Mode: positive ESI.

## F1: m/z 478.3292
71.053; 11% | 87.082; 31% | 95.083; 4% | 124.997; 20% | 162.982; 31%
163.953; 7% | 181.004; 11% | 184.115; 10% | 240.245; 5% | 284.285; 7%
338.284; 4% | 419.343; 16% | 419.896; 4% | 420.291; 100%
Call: The ion is C24H49NO6P+. This scan alone may not settle the call. RT 15.9 min.

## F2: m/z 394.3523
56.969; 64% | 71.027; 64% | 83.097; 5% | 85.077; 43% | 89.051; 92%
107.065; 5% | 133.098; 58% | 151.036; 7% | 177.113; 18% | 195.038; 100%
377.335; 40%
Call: The ion is C21H48NO5+. This scan alone may not settle the call. Much of the strong signal is not assigned to this ion. RT 16.0 min.

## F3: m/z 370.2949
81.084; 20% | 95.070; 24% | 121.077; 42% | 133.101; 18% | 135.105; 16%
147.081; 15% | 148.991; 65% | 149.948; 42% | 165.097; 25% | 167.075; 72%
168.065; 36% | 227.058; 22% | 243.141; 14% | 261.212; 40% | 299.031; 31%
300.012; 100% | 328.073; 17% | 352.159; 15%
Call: Unknown. RT 16.0 min.

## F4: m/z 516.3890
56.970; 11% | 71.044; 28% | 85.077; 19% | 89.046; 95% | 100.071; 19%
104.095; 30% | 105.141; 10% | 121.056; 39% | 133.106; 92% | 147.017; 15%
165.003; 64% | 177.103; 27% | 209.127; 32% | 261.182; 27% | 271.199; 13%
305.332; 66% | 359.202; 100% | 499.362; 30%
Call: The ion is C28H54NO7+. This scan alone may not settle the call. RT 15.9 min.

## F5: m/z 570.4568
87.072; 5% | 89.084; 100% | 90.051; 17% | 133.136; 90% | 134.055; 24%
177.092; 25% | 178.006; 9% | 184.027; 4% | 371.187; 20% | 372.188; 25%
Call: The ion is C29H64NO9+. This scan alone may not settle the call. Much of the strong signal is not assigned to this ion. RT 16.0 min.

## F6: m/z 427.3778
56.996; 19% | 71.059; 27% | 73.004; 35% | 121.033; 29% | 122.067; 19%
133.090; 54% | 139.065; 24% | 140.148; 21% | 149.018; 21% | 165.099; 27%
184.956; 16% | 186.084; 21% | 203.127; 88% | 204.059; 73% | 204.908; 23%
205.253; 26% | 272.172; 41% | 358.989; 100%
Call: Ion formula probably C26H51O4+. Much of the strong signal is not assigned to this ion. RT 16.0 min.

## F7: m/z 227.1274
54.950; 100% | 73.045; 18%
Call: Ion formula probably C12H19O4+. This scan alone may not settle the call. Much of the strong signal is not assigned to this ion. RT 15.9 min.

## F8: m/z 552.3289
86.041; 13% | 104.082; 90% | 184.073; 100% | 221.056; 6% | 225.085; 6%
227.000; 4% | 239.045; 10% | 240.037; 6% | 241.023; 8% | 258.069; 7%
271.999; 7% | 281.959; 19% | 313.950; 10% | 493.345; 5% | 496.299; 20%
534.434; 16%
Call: Ion formula probably C26H51NO9P+. Estimated probability 0.54. RT 16.0 min.
Assigned peaks: m/z 221.056 C8H14O5P+; m/z 184.073 C5H15NO4P+

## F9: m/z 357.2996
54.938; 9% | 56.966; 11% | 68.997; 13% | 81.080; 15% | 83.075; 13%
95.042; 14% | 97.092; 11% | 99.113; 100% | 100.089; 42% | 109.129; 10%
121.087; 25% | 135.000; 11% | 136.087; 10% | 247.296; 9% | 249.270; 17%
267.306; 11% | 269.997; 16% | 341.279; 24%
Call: Ion formula probably C21H41O4+. Much of the strong signal is not assigned to this ion. RT 15.9 min.

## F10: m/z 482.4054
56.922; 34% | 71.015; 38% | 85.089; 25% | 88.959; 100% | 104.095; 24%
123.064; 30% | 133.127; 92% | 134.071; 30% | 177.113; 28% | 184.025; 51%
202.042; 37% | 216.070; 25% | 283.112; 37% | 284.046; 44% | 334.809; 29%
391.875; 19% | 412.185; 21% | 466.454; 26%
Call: The ion is C25H56NO7+. This scan alone may not settle the call. Much of the strong signal is not assigned to this ion. RT 15.9 min.

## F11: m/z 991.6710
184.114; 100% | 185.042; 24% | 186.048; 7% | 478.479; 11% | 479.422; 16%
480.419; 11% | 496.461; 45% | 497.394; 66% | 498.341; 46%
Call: The ion is C48H101N2O14P2+. This scan alone may not settle the call. Estimated probability 0.95. RT 15.9 min.
Assigned peaks: m/z 480.419 C33H54NO+

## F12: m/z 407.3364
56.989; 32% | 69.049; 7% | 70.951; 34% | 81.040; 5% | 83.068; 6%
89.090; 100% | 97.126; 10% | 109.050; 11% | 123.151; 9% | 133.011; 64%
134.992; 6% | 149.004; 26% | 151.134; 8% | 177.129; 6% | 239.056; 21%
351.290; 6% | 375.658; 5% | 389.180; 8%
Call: The ion is C22H47O6+. This scan alone may not settle the call. Much of the strong signal is not assigned to this ion. RT 15.9 min.

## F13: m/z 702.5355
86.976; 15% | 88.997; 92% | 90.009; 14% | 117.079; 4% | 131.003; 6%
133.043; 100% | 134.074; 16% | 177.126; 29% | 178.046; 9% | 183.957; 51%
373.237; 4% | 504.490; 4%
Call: The ion is C35H76NO12+. This scan alone may not settle the call. Much of the strong signal is not assigned to this ion. RT 16.0 min.

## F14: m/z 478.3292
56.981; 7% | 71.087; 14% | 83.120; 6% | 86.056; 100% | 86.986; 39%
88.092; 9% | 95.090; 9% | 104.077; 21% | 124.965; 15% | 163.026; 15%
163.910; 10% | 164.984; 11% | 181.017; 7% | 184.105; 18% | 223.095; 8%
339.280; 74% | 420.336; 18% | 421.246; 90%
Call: Ion formula probably C24H49NO6P+. RT 16.0 min.

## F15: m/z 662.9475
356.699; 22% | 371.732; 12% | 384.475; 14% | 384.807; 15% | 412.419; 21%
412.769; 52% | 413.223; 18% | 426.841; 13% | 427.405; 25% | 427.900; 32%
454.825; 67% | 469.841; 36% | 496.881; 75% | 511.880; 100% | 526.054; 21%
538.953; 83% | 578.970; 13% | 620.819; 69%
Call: Likely inorganic or metal-containing ion. Estimated probability 0.65. RT 16.0 min.

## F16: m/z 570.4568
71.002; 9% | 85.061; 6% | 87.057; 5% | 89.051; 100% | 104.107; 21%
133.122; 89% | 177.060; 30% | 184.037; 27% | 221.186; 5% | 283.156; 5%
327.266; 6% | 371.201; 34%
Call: The ion is C29H64NO9+. This scan alone may not settle the call. RT 16.0 min.

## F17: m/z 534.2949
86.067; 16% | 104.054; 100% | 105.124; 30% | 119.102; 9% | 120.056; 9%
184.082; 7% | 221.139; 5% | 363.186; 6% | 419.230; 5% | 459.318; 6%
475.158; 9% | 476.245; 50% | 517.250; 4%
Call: The ion is C24H50KNO7P+. This scan alone may not settle the call. Much of the strong signal is not assigned to this ion. RT 15.9 min.

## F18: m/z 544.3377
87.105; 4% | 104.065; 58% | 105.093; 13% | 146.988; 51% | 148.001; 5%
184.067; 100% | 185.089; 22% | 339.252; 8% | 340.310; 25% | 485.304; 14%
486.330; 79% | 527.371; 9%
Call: Ion formula probably C28H51NO7P+. This scan alone may not settle the call. Much of the strong signal is not assigned to this ion. RT 15.9 min.

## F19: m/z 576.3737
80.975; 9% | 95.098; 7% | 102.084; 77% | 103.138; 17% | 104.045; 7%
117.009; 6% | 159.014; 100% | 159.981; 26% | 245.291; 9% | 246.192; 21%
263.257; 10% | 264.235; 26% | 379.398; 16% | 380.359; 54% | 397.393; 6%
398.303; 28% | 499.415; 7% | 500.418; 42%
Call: The ion is C29H54NO10+. This scan alone may not settle the call. Much of the strong signal is not assigned to this ion. RT 15.9 min.

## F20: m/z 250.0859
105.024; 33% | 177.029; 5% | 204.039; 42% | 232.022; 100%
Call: The ion is C16H12NO2+. This scan alone may not settle the call. Much of the strong signal is not assigned to this ion. RT 16.0 min.

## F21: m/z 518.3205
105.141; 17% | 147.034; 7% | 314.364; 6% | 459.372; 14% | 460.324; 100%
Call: Candidate ion formulas, none certain: C24H50NNaO7P+ (39% of fragment height). RT 16.0 min.

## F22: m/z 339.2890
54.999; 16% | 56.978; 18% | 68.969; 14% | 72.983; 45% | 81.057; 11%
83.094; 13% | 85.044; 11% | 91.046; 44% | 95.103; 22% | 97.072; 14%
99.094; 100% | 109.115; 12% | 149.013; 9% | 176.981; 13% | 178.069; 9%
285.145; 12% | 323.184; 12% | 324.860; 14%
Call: The ion is C21H39O3+. This scan alone may not settle the call. Much of the strong signal is not assigned to this ion. RT 15.9 min.

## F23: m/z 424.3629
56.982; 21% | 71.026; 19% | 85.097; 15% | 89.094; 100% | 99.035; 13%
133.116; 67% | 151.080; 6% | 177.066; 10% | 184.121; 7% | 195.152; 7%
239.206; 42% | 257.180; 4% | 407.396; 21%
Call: The ion is C22H50NO6+. This scan alone may not settle the call. Much of the strong signal is not assigned to this ion. RT 16.0 min.

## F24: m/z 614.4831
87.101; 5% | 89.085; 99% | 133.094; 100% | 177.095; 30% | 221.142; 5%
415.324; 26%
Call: Ion formula probably C31H68NO10+. This scan alone may not settle the call. Much of the strong signal is not assigned to this ion. RT 15.9 min.

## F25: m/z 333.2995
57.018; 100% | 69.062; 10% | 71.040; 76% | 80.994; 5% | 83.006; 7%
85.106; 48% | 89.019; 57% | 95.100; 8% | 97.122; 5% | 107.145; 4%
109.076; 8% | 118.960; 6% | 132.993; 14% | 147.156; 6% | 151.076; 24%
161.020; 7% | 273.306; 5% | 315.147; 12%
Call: The ion is C19H41O4+. This scan alone may not settle the call. Much of the strong signal is not assigned to this ion. RT 15.9 min.

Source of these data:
Species: Homo sapiens
Instrument: Orbitrap Eclipse
Sample: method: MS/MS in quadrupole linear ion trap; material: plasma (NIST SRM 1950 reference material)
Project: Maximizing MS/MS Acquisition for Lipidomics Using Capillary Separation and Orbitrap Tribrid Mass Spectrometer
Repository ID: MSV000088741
